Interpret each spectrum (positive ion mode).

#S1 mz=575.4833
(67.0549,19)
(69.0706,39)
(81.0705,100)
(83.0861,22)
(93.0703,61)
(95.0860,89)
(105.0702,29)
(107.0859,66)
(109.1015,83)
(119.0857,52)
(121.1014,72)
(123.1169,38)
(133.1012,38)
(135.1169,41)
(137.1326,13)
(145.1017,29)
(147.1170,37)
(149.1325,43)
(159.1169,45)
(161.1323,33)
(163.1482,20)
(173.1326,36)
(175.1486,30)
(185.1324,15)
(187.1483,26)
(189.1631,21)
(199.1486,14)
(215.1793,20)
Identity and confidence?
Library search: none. Formula: undetermined. By mass alone: 173.1326 C13H17+, 163.1482 C12H19+, 161.1323 C12H17+, 159.1169 C12H15+, 149.1325 C11H17+, 147.1170 C11H15+, 145.1017 C11H13+, 137.1326 C10H17+, 123.1169 C9H15+, 119.0857 C9H11+, 109.1015 C8H13+, 107.0859 C8H11+, 105.0702 C8H9+, 95.0860 C7H11+, 93.0703 C7H9+, 83.0861 C6H11+. RT 505 s.

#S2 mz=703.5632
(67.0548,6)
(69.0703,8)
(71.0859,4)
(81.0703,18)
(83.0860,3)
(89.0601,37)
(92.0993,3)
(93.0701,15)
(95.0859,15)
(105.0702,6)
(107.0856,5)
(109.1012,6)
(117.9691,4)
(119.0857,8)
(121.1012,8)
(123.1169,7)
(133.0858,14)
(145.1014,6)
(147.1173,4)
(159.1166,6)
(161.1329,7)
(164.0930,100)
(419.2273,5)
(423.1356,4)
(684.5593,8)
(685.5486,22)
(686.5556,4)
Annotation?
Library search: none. Formula: undetermined. By mass alone: 164.0930 C7H10N5+, 161.1329 C12H17+, 159.1166 C12H15+, 145.1014 C11H13+, 123.1169 C9H15+, 119.0857 C9H11+, 109.1012 C8H13+, 107.0856 C8H11+, 105.0702 C8H9+, 95.0859 C7H11+, 93.0701 C7H9+, 89.0601 C4H9O2+, 81.0703 C6H9+, 69.0703 C5H9+. Often a marker: 89.0601 (polyethylene glycol unit); isomers are possible. RT 502 s.

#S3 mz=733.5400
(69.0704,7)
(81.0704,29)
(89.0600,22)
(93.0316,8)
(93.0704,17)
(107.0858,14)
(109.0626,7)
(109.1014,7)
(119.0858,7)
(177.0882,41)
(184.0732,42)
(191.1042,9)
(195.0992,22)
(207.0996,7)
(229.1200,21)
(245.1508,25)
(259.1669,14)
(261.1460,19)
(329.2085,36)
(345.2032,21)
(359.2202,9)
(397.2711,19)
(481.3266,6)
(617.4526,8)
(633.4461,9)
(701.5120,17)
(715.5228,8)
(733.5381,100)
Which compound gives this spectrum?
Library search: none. Formula: undetermined. By mass alone: 119.0858 C9H11+, 109.1014 C8H13+, 107.0858 C8H11+, 93.0704 C7H9+, 89.0600 C4H9O2+, 81.0704 C6H9+. Often a marker: 89.0600 (polyethylene glycol unit); isomers are possible. RT 504 s.

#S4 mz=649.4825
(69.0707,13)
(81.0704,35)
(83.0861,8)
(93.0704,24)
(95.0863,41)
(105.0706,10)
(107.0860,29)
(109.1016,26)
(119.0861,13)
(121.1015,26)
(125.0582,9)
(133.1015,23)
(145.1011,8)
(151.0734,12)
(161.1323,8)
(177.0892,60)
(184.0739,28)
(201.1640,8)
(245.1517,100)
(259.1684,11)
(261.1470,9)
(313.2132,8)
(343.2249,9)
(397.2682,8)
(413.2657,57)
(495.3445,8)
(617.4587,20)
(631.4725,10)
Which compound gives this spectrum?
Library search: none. Formula: undetermined. By mass alone: 161.1323 C12H17+, 145.1011 C11H13+, 119.0861 C9H11+, 109.1016 C8H13+, 107.0860 C8H11+, 93.0704 C7H9+, 83.0861 C6H11+, 81.0704 C6H9+. RT 503 s.

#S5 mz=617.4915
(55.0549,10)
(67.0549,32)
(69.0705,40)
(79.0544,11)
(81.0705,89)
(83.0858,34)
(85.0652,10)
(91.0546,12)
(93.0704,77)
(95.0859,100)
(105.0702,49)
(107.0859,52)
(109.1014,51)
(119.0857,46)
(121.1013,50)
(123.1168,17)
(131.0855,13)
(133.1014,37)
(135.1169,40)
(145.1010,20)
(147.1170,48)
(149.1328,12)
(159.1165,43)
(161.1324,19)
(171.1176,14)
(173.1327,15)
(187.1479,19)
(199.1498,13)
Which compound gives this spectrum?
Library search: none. Formula: undetermined. By mass alone: 173.1327 C13H17+, 161.1324 C12H17+, 159.1165 C12H15+, 149.1328 C11H17+, 147.1170 C11H15+, 145.1010 C11H13+, 131.0855 C10H11+, 123.1168 C9H15+, 119.0857 C9H11+, 109.1014 C8H13+, 107.0859 C8H11+, 105.0702 C8H9+, 95.0859 C7H11+, 93.0704 C7H9+, 91.0546 C7H7+, 85.0652 C5H9O+, 83.0858 C6H11+, 79.0544 C6H7+. RT 502 s.

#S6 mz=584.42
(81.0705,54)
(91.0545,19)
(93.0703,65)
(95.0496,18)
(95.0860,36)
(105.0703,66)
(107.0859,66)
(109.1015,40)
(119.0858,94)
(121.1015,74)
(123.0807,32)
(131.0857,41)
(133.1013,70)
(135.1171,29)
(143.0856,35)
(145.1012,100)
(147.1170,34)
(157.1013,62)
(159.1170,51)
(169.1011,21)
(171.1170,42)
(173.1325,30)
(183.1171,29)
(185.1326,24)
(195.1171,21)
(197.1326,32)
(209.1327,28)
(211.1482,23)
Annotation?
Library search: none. Formula: undetermined. By mass alone: 173.1325 C13H17+, 171.1170 C13H15+, 169.1011 C13H13+, 159.1170 C12H15+, 157.1013 C12H13+, 147.1170 C11H15+, 145.1012 C11H13+, 143.0856 C11H11+, 131.0857 C10H11+, 123.0807 C8H11O+, 119.0858 C9H11+, 109.1015 C8H13+, 107.0859 C8H11+, 105.0703 C8H9+, 95.0860 C7H11+, 95.0496 C6H7O+, 93.0703 C7H9+, 91.0545 C7H7+. Often a marker: 91.0545 (benzyl or tropylium); isomers are possible. RT 504 s.

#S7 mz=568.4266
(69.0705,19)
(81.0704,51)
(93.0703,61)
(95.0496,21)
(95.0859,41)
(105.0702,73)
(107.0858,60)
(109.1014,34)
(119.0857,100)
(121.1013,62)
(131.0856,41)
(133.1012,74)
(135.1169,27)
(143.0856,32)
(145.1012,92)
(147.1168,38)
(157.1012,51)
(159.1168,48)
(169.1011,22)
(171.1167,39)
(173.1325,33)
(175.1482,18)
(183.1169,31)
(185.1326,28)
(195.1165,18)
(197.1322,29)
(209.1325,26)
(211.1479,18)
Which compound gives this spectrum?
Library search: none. Formula: undetermined. By mass alone: 173.1325 C13H17+, 171.1167 C13H15+, 169.1011 C13H13+, 159.1168 C12H15+, 157.1012 C12H13+, 147.1168 C11H15+, 145.1012 C11H13+, 143.0856 C11H11+, 131.0856 C10H11+, 119.0857 C9H11+, 109.1014 C8H13+, 107.0858 C8H11+, 105.0702 C8H9+, 95.0859 C7H11+, 95.0496 C6H7O+, 93.0703 C7H9+, 81.0704 C6H9+. RT 504 s.

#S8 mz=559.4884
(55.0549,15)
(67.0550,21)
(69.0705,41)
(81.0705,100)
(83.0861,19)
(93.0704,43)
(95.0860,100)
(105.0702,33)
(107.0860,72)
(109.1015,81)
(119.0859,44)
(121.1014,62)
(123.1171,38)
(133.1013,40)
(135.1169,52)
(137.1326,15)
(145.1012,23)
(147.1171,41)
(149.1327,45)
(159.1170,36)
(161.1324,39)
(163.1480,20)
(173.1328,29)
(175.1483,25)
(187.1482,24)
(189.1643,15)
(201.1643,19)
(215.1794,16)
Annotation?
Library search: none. Formula: undetermined. By mass alone: 173.1328 C13H17+, 163.1480 C12H19+, 161.1324 C12H17+, 159.1170 C12H15+, 149.1327 C11H17+, 147.1171 C11H15+, 145.1012 C11H13+, 137.1326 C10H17+, 123.1171 C9H15+, 119.0859 C9H11+, 109.1015 C8H13+, 107.0860 C8H11+, 105.0702 C8H9+, 95.0860 C7H11+, 93.0704 C7H9+, 83.0861 C6H11+. RT 505 s.

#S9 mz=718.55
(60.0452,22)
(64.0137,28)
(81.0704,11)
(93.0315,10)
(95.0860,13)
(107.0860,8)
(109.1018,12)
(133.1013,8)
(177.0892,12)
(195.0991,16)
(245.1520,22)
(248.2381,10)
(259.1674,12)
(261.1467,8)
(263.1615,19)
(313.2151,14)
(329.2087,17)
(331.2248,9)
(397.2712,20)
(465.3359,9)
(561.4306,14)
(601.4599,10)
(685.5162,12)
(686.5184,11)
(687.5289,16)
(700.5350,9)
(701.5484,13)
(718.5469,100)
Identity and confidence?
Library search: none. Formula: undetermined. By mass alone: 107.0860 C8H11+, 95.0860 C7H11+, 81.0704 C6H9+. RT 506 s.

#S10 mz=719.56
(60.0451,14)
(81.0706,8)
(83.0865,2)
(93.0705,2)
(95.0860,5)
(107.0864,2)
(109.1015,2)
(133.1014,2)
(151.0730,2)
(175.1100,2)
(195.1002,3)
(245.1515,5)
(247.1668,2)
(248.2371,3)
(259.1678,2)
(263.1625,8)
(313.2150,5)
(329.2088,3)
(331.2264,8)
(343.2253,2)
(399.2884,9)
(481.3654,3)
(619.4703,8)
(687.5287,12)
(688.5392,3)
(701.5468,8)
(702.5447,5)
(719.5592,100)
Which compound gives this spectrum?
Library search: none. Formula: undetermined. By mass alone: 109.1015 C8H13+, 95.0860 C7H11+. RT 505 s.

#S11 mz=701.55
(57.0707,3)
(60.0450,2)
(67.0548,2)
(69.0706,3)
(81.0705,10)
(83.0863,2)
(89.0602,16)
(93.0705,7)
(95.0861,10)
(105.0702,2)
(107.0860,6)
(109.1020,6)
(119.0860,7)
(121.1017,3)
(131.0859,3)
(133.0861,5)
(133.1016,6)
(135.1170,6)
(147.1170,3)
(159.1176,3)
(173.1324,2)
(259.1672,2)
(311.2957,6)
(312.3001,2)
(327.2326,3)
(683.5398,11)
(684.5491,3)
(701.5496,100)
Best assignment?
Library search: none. Formula: undetermined. By mass alone: 173.1324 C13H17+, 147.1170 C11H15+, 131.0859 C10H11+, 119.0860 C9H11+, 107.0860 C8H11+, 105.0702 C8H9+, 95.0861 C7H11+, 89.0602 C4H9O2+. Often a marker: 89.0602 (polyethylene glycol unit); isomers are possible. RT 503 s.

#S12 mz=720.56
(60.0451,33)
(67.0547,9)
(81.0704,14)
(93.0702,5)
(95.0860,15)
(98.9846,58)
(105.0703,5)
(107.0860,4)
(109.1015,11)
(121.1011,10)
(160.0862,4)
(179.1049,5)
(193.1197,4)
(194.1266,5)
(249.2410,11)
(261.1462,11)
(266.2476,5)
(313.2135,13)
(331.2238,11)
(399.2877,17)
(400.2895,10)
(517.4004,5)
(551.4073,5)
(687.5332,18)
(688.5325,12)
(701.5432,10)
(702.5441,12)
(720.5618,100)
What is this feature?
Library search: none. Formula: undetermined. By mass alone: 109.1015 C8H13+, 107.0860 C8H11+, 105.0703 C8H9+, 95.0860 C7H11+, 93.0702 C7H9+, 81.0704 C6H9+, 67.0547 C5H7+. RT 503 s.

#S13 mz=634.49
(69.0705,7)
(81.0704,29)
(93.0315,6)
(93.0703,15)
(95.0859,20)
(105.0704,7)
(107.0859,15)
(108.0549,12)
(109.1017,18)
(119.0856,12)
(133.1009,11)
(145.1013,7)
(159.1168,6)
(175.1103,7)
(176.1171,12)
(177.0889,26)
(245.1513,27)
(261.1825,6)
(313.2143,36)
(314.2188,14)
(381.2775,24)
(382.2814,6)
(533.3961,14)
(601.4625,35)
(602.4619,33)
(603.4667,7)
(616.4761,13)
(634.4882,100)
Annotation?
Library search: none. Formula: undetermined. By mass alone: 159.1168 C12H15+, 145.1013 C11H13+, 119.0856 C9H11+, 109.1017 C8H13+, 107.0859 C8H11+, 105.0704 C8H9+, 95.0859 C7H11+, 93.0703 C7H9+, 81.0704 C6H9+. RT 503 s.

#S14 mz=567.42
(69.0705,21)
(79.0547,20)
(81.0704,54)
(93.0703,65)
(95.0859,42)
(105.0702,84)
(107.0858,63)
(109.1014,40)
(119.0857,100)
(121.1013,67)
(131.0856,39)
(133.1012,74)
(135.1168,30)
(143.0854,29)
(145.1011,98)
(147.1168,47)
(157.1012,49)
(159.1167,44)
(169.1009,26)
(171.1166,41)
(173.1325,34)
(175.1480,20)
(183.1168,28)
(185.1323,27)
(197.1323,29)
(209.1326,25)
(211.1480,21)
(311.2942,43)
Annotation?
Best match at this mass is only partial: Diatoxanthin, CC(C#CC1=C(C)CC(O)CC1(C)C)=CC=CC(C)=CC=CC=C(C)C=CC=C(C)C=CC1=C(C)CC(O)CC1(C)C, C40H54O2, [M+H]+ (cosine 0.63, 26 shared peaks). Formula: undetermined. By mass alone: 173.1325 C13H17+, 171.1166 C13H15+, 169.1009 C13H13+, 159.1167 C12H15+, 157.1012 C12H13+, 147.1168 C11H15+, 145.1011 C11H13+, 143.0854 C11H11+, 131.0856 C10H11+, 119.0857 C9H11+, 109.1014 C8H13+, 107.0858 C8H11+, 105.0702 C8H9+, 95.0859 C7H11+, 93.0703 C7H9+, 81.0704 C6H9+, 79.0547 C6H7+. RT 504 s.

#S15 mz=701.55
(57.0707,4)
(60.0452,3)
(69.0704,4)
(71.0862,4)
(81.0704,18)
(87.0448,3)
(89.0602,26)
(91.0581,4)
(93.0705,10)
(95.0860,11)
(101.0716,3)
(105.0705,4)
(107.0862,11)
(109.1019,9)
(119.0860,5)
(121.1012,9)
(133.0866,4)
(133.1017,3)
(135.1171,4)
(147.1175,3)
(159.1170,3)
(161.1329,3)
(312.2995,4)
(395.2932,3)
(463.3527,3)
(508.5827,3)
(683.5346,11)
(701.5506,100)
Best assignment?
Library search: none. Formula: undetermined. By mass alone: 161.1329 C12H17+, 159.1170 C12H15+, 119.0860 C9H11+, 95.0860 C7H11+, 89.0602 C4H9O2+, 81.0704 C6H9+, 69.0704 C5H9+. Often a marker: 89.0602 (polyethylene glycol unit); isomers are possible. RT 506 s.

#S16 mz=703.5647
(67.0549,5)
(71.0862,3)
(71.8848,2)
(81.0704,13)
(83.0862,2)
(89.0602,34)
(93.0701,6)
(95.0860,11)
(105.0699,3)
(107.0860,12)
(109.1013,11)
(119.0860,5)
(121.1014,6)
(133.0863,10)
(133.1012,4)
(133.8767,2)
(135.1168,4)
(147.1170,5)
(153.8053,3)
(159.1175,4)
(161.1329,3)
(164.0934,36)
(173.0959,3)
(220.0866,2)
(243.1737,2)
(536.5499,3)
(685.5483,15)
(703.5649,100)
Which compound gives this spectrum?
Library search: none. Formula: undetermined. By mass alone: 173.0959 C12H13O+, 164.0934 C7H10N5+, 161.1329 C12H17+, 159.1175 C12H15+, 147.1170 C11H15+, 119.0860 C9H11+, 109.1013 C8H13+, 107.0860 C8H11+, 105.0699 C8H9+, 95.0860 C7H11+, 93.0701 C7H9+, 89.0602 C4H9O2+, 81.0704 C6H9+. Often a marker: 89.0602 (polyethylene glycol unit); isomers are possible. RT 506 s.

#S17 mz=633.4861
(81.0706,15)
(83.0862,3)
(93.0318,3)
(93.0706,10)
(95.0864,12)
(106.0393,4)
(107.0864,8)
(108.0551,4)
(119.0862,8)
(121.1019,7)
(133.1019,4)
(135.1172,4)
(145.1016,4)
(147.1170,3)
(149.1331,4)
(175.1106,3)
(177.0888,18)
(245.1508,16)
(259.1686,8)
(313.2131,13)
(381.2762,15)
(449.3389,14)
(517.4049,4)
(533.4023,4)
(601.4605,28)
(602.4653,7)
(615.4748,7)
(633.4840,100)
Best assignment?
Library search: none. Formula: undetermined. By mass alone: 147.1170 C11H15+, 145.1016 C11H13+. RT 502 s.

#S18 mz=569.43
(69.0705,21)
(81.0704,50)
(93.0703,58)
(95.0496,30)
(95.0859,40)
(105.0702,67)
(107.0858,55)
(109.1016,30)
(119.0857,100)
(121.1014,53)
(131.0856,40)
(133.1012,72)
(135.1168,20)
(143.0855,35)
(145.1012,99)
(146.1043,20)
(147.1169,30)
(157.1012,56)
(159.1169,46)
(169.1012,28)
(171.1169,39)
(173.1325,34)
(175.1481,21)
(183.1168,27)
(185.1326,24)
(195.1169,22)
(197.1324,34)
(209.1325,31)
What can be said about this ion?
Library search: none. Formula: undetermined. By mass alone: 173.1325 C13H17+, 171.1169 C13H15+, 169.1012 C13H13+, 159.1169 C12H15+, 157.1012 C12H13+, 147.1169 C11H15+, 145.1012 C11H13+, 143.0855 C11H11+, 131.0856 C10H11+, 119.0857 C9H11+, 109.1016 C8H13+, 107.0858 C8H11+, 105.0702 C8H9+, 95.0859 C7H11+, 95.0496 C6H7O+, 93.0703 C7H9+, 81.0704 C6H9+. RT 504 s.

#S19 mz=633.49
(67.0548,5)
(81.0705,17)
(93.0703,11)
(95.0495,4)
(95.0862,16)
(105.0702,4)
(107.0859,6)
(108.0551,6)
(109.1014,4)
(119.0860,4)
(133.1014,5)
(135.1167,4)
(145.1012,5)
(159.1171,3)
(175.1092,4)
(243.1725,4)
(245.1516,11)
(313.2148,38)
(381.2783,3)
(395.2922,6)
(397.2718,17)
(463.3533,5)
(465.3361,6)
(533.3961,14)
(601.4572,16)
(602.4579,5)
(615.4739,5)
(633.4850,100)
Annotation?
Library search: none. Formula: undetermined. By mass alone: 159.1171 C12H15+, 145.1012 C11H13+, 119.0860 C9H11+, 109.1014 C8H13+, 107.0859 C8H11+, 105.0702 C8H9+, 95.0495 C6H7O+, 93.0703 C7H9+. RT 506 s.

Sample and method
Source: Euphorbiaceae
Mass spectrometer: Q-Exactive Plus
Preparation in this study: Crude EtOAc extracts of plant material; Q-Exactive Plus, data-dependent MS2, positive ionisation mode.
Method: Q-Exactive Plus, ddMS2, positive mode
Extract: ethyl acetate
Setting: New Caledonia
Material: plant crude extract
Data set: New Caledonian Euphorbiaceae part1
Repository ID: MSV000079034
